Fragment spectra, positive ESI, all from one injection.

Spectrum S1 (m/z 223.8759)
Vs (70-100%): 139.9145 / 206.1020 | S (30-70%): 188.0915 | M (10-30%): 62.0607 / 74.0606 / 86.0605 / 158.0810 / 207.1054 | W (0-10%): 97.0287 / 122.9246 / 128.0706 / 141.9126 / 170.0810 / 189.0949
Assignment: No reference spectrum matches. No formula scored well. Retention time: 1.1 min.

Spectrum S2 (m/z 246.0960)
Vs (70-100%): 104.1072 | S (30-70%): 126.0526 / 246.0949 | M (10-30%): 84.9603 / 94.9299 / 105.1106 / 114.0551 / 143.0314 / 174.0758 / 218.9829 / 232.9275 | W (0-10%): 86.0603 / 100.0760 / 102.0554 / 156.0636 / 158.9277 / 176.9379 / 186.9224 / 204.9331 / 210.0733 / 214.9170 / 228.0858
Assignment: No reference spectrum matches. No formula scored well. Losses from the precursor: C5H8O4 to 114.0551. Small ions: 114.0551 C5H8NO2+, 104.1072 C5H14NO+, 102.0554 C4H8NO2+, 100.0760 C5H10NO+, 86.0603 C4H8NO+. Retention time: 1.1 min.

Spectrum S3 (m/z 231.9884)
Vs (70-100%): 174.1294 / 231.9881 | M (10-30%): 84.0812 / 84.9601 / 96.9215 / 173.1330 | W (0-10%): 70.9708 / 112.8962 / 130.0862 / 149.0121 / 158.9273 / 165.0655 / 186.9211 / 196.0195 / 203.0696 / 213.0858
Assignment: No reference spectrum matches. No formula scored well. Retention time: 1.2 min.

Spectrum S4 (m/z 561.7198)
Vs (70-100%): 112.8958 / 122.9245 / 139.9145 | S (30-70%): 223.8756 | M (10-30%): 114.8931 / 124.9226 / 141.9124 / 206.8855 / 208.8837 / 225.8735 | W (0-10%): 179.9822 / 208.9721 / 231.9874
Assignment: Likely inorganic or metal-containing ion. Retention time: 1.2 min.

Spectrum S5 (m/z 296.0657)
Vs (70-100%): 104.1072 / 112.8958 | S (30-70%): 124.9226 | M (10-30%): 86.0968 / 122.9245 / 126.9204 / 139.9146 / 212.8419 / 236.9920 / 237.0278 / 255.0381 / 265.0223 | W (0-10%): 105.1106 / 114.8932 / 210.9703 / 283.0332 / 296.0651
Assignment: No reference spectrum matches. No formula scored well. Losses from the precursor: C3H9N to 236.9920. Small ions: 104.1072 C5H14NO+, 86.0968 C5H12N+. Retention time: 1.2 min.

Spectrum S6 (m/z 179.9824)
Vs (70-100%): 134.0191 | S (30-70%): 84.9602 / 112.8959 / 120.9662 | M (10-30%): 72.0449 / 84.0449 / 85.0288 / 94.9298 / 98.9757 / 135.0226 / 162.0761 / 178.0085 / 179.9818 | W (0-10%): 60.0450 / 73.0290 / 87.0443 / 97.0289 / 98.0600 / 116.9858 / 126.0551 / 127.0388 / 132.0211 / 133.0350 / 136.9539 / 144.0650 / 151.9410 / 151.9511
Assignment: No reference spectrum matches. No formula scored well. Retention time: 1.2 min.

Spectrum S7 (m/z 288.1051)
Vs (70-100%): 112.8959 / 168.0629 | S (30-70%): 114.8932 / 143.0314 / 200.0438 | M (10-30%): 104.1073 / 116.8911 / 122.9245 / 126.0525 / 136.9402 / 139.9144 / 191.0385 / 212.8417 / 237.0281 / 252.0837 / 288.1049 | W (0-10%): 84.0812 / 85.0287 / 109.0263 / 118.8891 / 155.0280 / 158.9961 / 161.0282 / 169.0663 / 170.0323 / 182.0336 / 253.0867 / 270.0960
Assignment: Tentative composition C10H19NNaO7+. Retention time: 1.2 min.
Peak assignments: 84.0812: C5H10N+; 85.0287: C4H5O2+; 104.1073: C5H14NO+ (loss of C5H5NaO6); 109.0263: C4H6NaO2+ (loss of C6H13NO5); 126.0525: C4H9NNaO2+ (loss of C6H10O5); 143.0314: C4H8NaO4+ (loss of C6H11NO3); 168.0629: C6H11NNaO3+ (loss of C4H8O4); 270.0960: C10H17NNaO6+ (loss of H2O); 288.1049: C10H19NNaO7+ precursor

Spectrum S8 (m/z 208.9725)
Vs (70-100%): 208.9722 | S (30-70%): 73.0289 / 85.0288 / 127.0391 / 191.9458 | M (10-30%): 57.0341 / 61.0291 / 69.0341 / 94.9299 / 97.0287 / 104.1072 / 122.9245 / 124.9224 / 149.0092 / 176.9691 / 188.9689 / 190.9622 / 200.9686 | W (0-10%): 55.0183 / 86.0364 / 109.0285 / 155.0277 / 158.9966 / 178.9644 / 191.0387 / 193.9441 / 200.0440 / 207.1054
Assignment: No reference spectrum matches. No formula scored well. Losses from the precursor: NH3 to 191.9458, H2O to 190.9622. Retention time: 1.2 min.

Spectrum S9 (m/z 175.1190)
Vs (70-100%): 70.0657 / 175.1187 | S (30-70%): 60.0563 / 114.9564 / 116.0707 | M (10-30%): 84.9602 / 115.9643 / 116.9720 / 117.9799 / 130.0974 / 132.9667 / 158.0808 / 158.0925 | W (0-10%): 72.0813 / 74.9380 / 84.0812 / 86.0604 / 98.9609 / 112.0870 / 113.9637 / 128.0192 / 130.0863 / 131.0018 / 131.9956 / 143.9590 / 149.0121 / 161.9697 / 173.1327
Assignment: Tentatively Arginine, NC(N)=NCCCC(N)C(=O)O (C6H14N4O2, [M+H]+). Likely class: Carboxylic acids and derivatives. Retention time: 1.1 min.
Possible structures for C6H14N4O2 [M+H]+ (probability): Arginine, NC(N)=NCCCC(N)C(=O)O, p=0.59; not listed, p=0.41
Peak assignments: 70.0657: C4H8N+ (loss of C2H7N3O2); 72.0813: C4H10N+ (loss of C2H5N3O2); 84.0812: C5H10N+ (loss of CH5N3O2); 86.0604: C4H8NO+ (loss of C2H7N3O); 112.0870: C5H10N3+ (loss of CH5NO2); 116.0707: C5H10NO2+ (loss of CH5N3); 130.0974: C5H12N3O+ (loss of CH3NO); 158.0925: C6H12N3O2+ (loss of NH3); 175.1187: C6H15N4O2+ precursor

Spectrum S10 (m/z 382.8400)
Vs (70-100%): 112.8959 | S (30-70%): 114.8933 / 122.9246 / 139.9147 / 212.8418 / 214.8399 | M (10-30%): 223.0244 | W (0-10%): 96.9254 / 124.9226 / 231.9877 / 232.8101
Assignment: Likely inorganic or metal-containing ion. Retention time: 1.1 min.

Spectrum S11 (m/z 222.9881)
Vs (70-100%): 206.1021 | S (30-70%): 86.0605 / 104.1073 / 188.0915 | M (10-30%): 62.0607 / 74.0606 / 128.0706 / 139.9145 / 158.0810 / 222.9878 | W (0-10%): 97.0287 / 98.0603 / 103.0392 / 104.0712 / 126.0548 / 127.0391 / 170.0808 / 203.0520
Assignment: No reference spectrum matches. No formula scored well. Retention time: 1.2 min.

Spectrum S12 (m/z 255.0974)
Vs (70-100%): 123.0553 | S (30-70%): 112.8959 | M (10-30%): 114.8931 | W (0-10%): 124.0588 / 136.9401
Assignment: Likely Nicotinamide riboside, NC(=O)c1ccc[n+](C2OC(CO)C(O)C2O)c1 (C11H15N2O5, [M]+). Retention time: 1.2 min.
Possible structures for C11H15N2O5 [M]+ (probability): Nicotinamide riboside, NC(=O)c1ccc[n+](C2OC(CO)C(O)C2O)c1, p=0.79; not listed, p=0.21
Peak assignments: 123.0553: C6H7N2O+ (loss of C5H8O4)

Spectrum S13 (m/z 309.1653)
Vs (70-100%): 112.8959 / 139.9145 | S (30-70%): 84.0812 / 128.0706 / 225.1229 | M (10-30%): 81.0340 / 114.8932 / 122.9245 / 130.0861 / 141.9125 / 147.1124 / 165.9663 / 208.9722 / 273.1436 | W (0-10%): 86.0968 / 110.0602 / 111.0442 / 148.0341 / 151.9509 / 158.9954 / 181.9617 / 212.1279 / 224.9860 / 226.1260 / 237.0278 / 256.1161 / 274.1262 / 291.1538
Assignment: Tentative composition C12H25N2O7+. Some main peaks are unassigned, so the spectrum may be mixed. Retention time: 1.2 min.

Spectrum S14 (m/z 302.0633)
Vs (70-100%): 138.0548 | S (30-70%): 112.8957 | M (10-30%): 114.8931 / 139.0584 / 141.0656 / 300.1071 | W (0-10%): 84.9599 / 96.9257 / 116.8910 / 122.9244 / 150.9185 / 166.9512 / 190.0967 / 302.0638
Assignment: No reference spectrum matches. No formula scored well. Small ions: 141.0656 C6H9N2O2+, 138.0548 C7H8NO2+. Retention time: 1.1 min.

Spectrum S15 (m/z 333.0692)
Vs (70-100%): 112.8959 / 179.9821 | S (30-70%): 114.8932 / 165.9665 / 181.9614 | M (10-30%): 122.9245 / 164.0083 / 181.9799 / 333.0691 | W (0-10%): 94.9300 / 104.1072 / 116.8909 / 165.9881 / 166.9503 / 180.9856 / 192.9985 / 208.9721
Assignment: Likely inorganic or metal-containing ion. Retention time: 1.2 min.

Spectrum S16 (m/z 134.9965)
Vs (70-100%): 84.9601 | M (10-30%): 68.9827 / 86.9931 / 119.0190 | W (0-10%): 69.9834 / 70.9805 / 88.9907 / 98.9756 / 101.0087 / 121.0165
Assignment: Probably not a sample metabolite as such: calcium adduct ion, CaC2H7O4+. Retention time: 1.1 min.

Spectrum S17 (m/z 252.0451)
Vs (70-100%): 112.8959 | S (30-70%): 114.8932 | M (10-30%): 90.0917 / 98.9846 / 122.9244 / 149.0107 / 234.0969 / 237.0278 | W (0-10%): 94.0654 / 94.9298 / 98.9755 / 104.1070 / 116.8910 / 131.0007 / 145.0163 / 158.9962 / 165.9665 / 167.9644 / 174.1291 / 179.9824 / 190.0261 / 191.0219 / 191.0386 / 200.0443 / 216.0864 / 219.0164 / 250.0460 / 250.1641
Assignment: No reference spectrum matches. No formula scored well. Small ions: 94.0654 C6H8N+. Retention time: 1.2 min.

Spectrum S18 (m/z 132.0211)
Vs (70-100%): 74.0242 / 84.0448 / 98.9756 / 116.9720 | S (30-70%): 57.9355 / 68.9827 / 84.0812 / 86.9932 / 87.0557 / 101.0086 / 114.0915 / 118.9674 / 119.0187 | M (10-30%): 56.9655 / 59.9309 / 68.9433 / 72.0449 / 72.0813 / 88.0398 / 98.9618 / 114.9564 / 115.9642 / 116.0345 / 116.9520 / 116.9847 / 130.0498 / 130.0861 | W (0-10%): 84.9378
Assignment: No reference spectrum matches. No formula scored well. Small ions: 84.0448 C4H6NO+, 72.0449 C3H6NO+. Retention time: 1.2 min.

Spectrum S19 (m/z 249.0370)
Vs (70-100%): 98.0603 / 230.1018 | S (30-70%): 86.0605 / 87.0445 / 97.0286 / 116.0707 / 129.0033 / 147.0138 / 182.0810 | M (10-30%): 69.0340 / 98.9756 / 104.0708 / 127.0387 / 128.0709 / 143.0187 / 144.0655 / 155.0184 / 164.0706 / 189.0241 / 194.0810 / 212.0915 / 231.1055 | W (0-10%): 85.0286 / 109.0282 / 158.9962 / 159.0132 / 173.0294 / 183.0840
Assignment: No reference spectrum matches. No formula scored well. Small ions: 144.0655 C6H10NO3+, 127.0387 C6H7O3+, 116.0707 C5H10NO2+, 109.0282 C6H5O2+, 104.0708 C4H10NO2+, 98.0603 C5H8NO+, 97.0286 C5H5O2+, 87.0445 C4H7O2+, 86.0605 C4H8NO+, 85.0286 C4H5O2+, 69.0340 C4H5O+. Retention time: 1.2 min.

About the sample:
Organism: Nelumbo nucifera
Instrument: Q Exactive
Study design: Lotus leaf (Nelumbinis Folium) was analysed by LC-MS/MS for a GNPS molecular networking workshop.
This injection: method: Q Exactive; material: leaf
Dataset: Workshop molecular network
